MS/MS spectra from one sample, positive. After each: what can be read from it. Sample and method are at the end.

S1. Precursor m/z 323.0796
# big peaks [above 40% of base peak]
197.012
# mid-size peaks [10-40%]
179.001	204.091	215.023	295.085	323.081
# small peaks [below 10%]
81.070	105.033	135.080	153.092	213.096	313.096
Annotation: Reads as metal adduct ion. Confidence 0.71. Eluted at 255 s.

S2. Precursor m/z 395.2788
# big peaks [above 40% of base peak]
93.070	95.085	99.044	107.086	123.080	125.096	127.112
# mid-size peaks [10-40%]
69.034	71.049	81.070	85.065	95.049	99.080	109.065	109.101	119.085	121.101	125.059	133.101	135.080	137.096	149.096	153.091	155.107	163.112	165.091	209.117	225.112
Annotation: Ion formula C23H39O5+; adduct and structure open. A better scan would help confirm this. Confidence 0.94. Eluted at 256 s.
Peak formulas, by exact mass: 225.112 C12H17O4+ (loss of C11H22O) | 209.117 C12H17O3+ (loss of C11H22O2) | 165.091 C10H13O2+ | 163.112 C11H15O+ | 155.107 C9H15O2+ | 153.091 C9H13O2+ | 149.096 C10H13O+ | 137.096 C9H13O+ | 133.101 C10H13+ | 127.112 C8H15O+ | 125.059 C7H9O2+ | 119.085 C9H11+ | 109.101 C8H13+ | 109.065 C7H9O+ | 107.086 C8H11+ | 99.080 C6H11O+ | 99.044 C5H7O2+ | 95.085 C7H11+ | 95.049 C6H7O+ | 93.070 C7H9+ | 85.065 C5H9O+ | 81.070 C6H9+ | 71.049 C4H7O+ | 69.034 C4H5O+

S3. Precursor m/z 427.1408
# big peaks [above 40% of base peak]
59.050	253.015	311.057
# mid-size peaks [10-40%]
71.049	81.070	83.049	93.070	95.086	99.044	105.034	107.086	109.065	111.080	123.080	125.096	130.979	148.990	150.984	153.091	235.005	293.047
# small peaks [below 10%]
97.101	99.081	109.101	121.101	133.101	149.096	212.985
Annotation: Small ions: 149.096 C10H13O+, 133.101 C10H13+, 111.080 C7H11O+, 109.101 C8H13+, 109.065 C7H9O+, 107.086 C8H11+, 99.081 C6H11O+, 99.044 C5H7O2+, 97.101 C7H13+, 95.086 C7H11+, 93.070 C7H9+, 83.049 C5H7O+, 81.070 C6H9+, 71.049 C4H7O+, 59.050 C3H7O+. Eluted at 256 s.

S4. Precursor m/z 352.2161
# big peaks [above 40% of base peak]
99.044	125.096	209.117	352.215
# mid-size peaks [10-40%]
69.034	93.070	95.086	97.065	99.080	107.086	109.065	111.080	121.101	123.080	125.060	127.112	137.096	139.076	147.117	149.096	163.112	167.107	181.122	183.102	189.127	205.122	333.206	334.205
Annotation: Precursor loses H2O to 334.205. Small ions: 163.112 C11H15O+, 149.096 C10H13O+, 147.117 C11H15+, 139.076 C8H11O2+, 137.096 C9H13O+, 127.112 C8H15O+, 125.060 C7H9O2+, 111.080 C7H11O+, 109.065 C7H9O+, 107.086 C8H11+, 99.080 C6H11O+, 99.044 C5H7O2+, 97.065 C6H9O+, 95.086 C7H11+, 93.070 C7H9+, 69.034 C4H5O+. Eluted at 257 s.

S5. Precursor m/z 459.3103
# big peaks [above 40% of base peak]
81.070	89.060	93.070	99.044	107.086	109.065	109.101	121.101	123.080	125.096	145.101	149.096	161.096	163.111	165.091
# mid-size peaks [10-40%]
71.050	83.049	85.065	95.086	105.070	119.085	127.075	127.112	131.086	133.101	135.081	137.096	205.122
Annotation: Ion formula probably C28H43O5+. This spectrum alone may not be enough to confirm it. Confidence 0.61. Eluted at 257 s.
Peak formulas, by exact mass: 205.122 C13H17O2+ | 165.091 C10H13O2+ | 163.111 C11H15O+ | 161.096 C11H13O+ | 149.096 C10H13O+ | 145.101 C11H13+ | 137.096 C9H13O+ | 133.101 C10H13+ | 131.086 C10H11+ | 127.112 C8H15O+ | 127.075 C7H11O2+ | 119.085 C9H11+ | 109.101 C8H13+ | 109.065 C7H9O+ | 107.086 C8H11+ | 105.070 C8H9+ | 99.044 C5H7O2+ | 95.086 C7H11+ | 93.070 C7H9+ | 85.065 C5H9O+ | 83.049 C5H7O+ | 81.070 C6H9+ | 71.050 C4H7O+

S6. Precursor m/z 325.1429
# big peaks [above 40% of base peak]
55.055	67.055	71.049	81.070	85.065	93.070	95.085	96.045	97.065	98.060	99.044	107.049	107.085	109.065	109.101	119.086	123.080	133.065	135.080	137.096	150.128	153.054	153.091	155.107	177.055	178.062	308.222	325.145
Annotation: Ion formula probably C20H21O4+. A better scan would help confirm this. Confidence 0.79. Eluted at 257 s.
Peak formulas, by exact mass: 325.145 precursor | 178.062 C10H10O3+• | 177.055 C10H9O3+ (loss of C10H12O) | 155.107 C9H15O2+ (loss of C11H6O2) | 153.091 C9H13O2+ (loss of C11H8O2) | 153.054 C8H9O3+ (loss of C12H12O) | 137.096 C9H13O+ (loss of C11H8O3) | 133.065 C9H9O+ (loss of C11H12O3) | 119.086 C9H11+ | 109.101 C8H13+ | 109.065 C7H9O+ | 107.085 C8H11+ | 107.049 C7H7O+ | 99.044 C5H7O2+ | 97.065 C6H9O+ | 95.085 C7H11+ | 93.070 C7H9+ | 85.065 C5H9O+ | 81.070 C6H9+ | 71.049 C4H7O+ | 67.055 C5H7+ | 55.055 C4H7+

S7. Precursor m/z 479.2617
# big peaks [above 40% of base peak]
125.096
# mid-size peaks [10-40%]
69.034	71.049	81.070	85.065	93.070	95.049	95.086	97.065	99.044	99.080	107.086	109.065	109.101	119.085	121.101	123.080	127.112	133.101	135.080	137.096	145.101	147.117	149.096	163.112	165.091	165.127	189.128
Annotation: Small ions: 165.127 C11H17O+, 163.112 C11H15O+, 149.096 C10H13O+, 147.117 C11H15+, 145.101 C11H13+, 137.096 C9H13O+, 133.101 C10H13+, 127.112 C8H15O+, 119.085 C9H11+, 109.101 C8H13+, 109.065 C7H9O+, 107.086 C8H11+, 99.080 C6H11O+, 99.044 C5H7O2+, 97.065 C6H9O+, 95.086 C7H11+, 95.049 C6H7O+, 93.070 C7H9+, 85.065 C5H9O+, 81.070 C6H9+, 71.049 C4H7O+, 69.034 C4H5O+. Formula candidates: C26H39O8+ (score 0.25, explains 100%). Eluted at 258 s.

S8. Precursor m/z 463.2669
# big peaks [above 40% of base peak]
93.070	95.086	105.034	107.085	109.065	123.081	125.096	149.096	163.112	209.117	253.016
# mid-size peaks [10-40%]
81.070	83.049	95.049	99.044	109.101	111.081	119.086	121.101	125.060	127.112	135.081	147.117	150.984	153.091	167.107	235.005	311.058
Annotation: Small ions: 163.112 C11H15O+, 149.096 C10H13O+, 147.117 C11H15+, 127.112 C8H15O+, 125.060 C7H9O2+, 119.086 C9H11+, 111.081 C7H11O+, 109.101 C8H13+, 109.065 C7H9O+, 107.085 C8H11+, 99.044 C5H7O2+, 95.086 C7H11+, 95.049 C6H7O+, 93.070 C7H9+, 83.049 C5H7O+, 81.070 C6H9+. Eluted at 258 s.

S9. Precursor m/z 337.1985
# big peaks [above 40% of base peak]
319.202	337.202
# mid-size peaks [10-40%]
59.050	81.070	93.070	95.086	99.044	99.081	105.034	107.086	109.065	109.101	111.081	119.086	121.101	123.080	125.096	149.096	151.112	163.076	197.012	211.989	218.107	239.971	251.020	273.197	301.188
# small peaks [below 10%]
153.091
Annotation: Small ions: 151.112 C10H15O+, 119.086 C9H11+, 111.081 C7H11O+, 109.101 C8H13+, 109.065 C7H9O+, 107.086 C8H11+, 99.081 C6H11O+, 99.044 C5H7O2+, 95.086 C7H11+, 93.070 C7H9+, 81.070 C6H9+, 59.050 C3H7O+. Eluted at 258 s.

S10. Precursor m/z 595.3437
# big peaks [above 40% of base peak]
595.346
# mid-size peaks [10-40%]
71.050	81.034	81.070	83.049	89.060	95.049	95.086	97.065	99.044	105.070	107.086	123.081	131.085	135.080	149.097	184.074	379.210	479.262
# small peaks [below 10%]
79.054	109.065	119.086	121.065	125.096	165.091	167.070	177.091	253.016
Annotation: Small ions: 149.097 C10H13O+, 131.085 C10H11+, 121.065 C8H9O+, 119.086 C9H11+, 109.065 C7H9O+, 107.086 C8H11+, 105.070 C8H9+, 99.044 C5H7O2+, 97.065 C6H9O+, 95.086 C7H11+, 95.049 C6H7O+, 89.060 C4H9O2+, 83.049 C5H7O+, 81.070 C6H9+, 81.034 C5H5O+, 79.054 C6H7+, 71.050 C4H7O+. Formula candidates: C27H51N2O12+ (score 0.30, explains 95%). Eluted at 259 s.

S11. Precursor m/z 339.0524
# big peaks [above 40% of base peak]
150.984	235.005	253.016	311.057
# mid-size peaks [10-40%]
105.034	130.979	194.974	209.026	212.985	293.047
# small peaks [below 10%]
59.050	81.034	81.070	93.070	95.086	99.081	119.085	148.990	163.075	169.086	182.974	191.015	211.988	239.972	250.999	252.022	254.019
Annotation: Likely iron adduct ion: FeC14H19O6+. Confidence 0.56. Eluted at 260 s.

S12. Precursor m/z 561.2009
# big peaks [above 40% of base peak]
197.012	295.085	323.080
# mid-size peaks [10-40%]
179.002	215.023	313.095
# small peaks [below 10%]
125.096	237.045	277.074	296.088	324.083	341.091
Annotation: Formula candidates: C26H33N4O8S+ (score 0.14, explains 100%). Eluted at 260 s.

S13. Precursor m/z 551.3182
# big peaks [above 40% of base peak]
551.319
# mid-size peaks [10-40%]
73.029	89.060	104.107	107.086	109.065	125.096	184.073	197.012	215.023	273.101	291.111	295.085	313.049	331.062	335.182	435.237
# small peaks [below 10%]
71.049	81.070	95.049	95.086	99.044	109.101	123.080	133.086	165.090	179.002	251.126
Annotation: Small ions: 133.086 C6H13O3+, 109.101 C8H13+, 109.065 C7H9O+, 107.086 C8H11+, 104.107 C5H14NO+, 99.044 C5H7O2+, 95.086 C7H11+, 95.049 C6H7O+, 89.060 C4H9O2+, 81.070 C6H9+, 73.029 C3H5O2+, 71.049 C4H7O+. Eluted at 261 s.

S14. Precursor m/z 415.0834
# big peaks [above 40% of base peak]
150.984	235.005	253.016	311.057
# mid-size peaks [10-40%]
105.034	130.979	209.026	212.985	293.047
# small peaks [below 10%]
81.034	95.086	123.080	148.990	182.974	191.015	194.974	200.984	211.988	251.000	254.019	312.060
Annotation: Likely iron adduct ion: FeC17H26NO5Cl+. Confidence 0.63. Eluted at 261 s.

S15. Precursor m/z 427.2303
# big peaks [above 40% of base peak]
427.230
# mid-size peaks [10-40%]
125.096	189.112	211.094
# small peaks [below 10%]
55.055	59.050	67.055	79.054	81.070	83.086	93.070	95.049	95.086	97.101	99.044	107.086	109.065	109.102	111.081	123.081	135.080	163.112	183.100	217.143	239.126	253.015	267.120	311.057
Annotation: Ion formula probably C20H36NaO8+. Eluted at 262 s.
Peak formulas, by exact mass: 427.230 precursor | 267.120 C12H20NaO5+ (loss of C8H16O3) | 239.126 C11H20NaO4+ (loss of C9H16O4) | 217.143 C11H21O4+ | 211.094 C9H16NaO4+ | 189.112 C9H17O4+ | 163.112 C11H15O+ | 111.081 C7H11O+ | 109.102 C8H13+ | 109.065 C7H9O+ | 107.086 C8H11+ | 99.044 C5H7O2+ | 97.101 C7H13+ | 95.086 C7H11+ | 95.049 C6H7O+ | 93.070 C7H9+ | 83.086 C6H11+ | 81.070 C6H9+ | 79.054 C6H7+ | 67.055 C5H7+ | 59.050 C3H7O+ | 55.055 C4H7+

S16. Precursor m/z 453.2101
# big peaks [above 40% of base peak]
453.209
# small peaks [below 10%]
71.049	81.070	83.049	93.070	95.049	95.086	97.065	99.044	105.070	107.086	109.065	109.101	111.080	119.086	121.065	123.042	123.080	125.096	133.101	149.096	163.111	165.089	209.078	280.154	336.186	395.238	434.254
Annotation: Ion formula probably C21H34NaO9+. A better scan would help confirm this. Confidence 0.68. Eluted at 262 s.
Peak formulas, by exact mass: 453.209 precursor | 209.078 C9H14NaO4+ | 165.089 C8H14NaO2+ | 163.111 C11H15O+ | 149.096 C10H13O+ | 133.101 C10H13+ | 123.042 C5H8NaO2+ | 121.065 C8H9O+ | 119.086 C9H11+ | 111.080 C7H11O+ | 109.101 C8H13+ | 109.065 C7H9O+ | 107.086 C8H11+ | 105.070 C8H9+ | 99.044 C5H7O2+ | 97.065 C6H9O+ | 95.086 C7H11+ | 95.049 C6H7O+ | 93.070 C7H9+ | 83.049 C5H7O+ | 81.070 C6H9+ | 71.049 C4H7O+

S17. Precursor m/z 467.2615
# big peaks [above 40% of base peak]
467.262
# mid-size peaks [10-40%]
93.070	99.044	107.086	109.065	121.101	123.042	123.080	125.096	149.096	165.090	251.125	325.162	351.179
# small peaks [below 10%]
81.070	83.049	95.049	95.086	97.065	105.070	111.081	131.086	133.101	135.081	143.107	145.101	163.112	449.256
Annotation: Ion formula probably C25H39O8+. A better scan would help confirm this. Confidence 0.63. Eluted at 262 s.
Peak formulas, by exact mass: 467.262 precursor | 351.179 C19H27O6+ (loss of C6H12O2) | 165.090 C10H13O2+ | 163.112 C11H15O+ | 149.096 C10H13O+ | 145.101 C11H13+ | 143.107 C8H15O2+ | 133.101 C10H13+ | 131.086 C10H11+ | 111.081 C7H11O+ | 109.065 C7H9O+ | 107.086 C8H11+ | 105.070 C8H9+ | 99.044 C5H7O2+ | 97.065 C6H9O+ | 95.086 C7H11+ | 95.049 C6H7O+ | 93.070 C7H9+ | 83.049 C5H7O+ | 81.070 C6H9+

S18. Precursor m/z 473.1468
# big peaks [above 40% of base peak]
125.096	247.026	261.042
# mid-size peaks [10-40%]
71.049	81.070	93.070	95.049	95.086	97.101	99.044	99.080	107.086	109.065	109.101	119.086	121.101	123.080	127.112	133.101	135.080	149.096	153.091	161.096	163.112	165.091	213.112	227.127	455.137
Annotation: Precursor loses H2O to 455.137. Small ions: 163.112 C11H15O+, 133.101 C10H13+, 127.112 C8H15O+, 119.086 C9H11+, 109.101 C8H13+, 109.065 C7H9O+, 107.086 C8H11+, 99.080 C6H11O+, 99.044 C5H7O2+, 97.101 C7H13+, 95.086 C7H11+, 95.049 C6H7O+, 93.070 C7H9+, 81.070 C6H9+, 71.049 C4H7O+. Formula candidates: C28H22N2NaO4+ (score 0.18, explains 100%); C24H26ClN2O6+ (score 0.13, explains 100%). Eluted at 263 s.

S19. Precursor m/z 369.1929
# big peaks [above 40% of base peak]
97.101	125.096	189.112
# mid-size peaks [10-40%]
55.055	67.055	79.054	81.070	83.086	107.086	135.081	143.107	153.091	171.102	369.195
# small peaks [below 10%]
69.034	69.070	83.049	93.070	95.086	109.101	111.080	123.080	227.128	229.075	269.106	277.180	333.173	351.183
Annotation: Formula candidates: C16H33O7S+ (score 0.85, explains 97%). Top candidate: [M+H]+ of C16H32O7S. If C16H33O7S+: fragment formulas: 351.183 C16H31O6S+, 333.173 C16H29O5S+, 269.106 C10H21O6S+, 189.112 C9H17O4+, 171.102 C9H15O3+, 153.091 C9H13O2+, 143.107 C8H15O2+, 111.080 C7H11O+, 109.101 C8H13+, 107.086 C8H11+, 97.101 C7H13+, 95.086 C7H11+, 93.070 C7H9+, 83.086 C6H11+, 83.049 C5H7O+, 81.070 C6H9+, 79.054 C6H7+, 69.070 C5H9+, 69.034 C4H5O+, 67.055 C5H7+, 55.055 C4H7+. Eluted at 264 s.

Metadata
Instrument: Q Exactive
Study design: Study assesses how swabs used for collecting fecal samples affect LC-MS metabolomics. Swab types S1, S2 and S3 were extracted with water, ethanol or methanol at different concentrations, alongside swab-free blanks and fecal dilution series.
Run type: blank
Method: C18 RP-UHPLC Q Exactive positive
Project: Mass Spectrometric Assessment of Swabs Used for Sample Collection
